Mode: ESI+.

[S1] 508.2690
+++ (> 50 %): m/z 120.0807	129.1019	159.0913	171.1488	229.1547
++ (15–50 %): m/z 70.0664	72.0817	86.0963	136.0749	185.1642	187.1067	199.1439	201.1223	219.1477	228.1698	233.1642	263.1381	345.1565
Small ions: 171.1488 C9H19N2O+, 159.0913 C10H11N2+, 86.0963 C5H12N+. RT 3.7 min.

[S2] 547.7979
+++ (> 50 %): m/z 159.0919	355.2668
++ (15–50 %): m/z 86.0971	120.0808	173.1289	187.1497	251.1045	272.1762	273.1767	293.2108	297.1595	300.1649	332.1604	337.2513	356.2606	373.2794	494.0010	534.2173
Small ions: 159.0919 C10H11N2+. RT 4.3 min.

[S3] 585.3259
+++ (> 50 %): m/z 355.2624
++ (15–50 %): m/z 356.2672	373.2726
+ (≤ 15 %): m/z 145.0999	199.1454	213.1605	229.1553	245.1513 [C12H17N6+]	247.1670	261.1858	313.2141	319.2412	337.2559	357.2704	374.2763	558.0186
Ion formula probably C26H45N6O9+. The call may need more than this one scan. RT 4.7 min.

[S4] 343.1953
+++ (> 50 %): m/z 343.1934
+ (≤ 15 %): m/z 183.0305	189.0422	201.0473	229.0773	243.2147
Ion formula probably C19H27N4S+. RT 8.0 min.

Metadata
Sample origin: Mus musculus
Acquired on: impact
Method: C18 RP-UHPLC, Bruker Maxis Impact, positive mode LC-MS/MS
Tags: GNPS, Metabolomics, mus musculus
Repository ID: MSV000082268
